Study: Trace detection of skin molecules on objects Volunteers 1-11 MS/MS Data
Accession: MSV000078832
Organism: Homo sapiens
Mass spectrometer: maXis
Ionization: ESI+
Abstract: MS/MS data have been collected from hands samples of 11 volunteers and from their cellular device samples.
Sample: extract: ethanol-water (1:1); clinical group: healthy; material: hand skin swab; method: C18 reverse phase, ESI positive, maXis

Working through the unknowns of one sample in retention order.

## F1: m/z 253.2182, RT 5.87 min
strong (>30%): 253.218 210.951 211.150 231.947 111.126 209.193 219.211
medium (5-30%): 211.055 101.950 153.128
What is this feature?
Ion formula C16H29O2+; adduct and structure open. A better scan would help confirm this. Some main peaks are unassigned, so the spectrum may be mixed.

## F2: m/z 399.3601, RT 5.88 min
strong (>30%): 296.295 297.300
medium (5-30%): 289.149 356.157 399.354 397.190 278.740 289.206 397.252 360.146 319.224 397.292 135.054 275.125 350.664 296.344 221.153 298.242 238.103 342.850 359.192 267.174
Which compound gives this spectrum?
Tentative composition C23H47N2O3+. Some main peaks are unassigned, so the spectrum may be mixed.

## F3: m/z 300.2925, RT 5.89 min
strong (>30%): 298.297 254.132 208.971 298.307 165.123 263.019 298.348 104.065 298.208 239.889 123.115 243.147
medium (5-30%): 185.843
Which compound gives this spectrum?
Tentative composition C18H38NO2+. Some main peaks are unassigned, so the spectrum may be mixed.
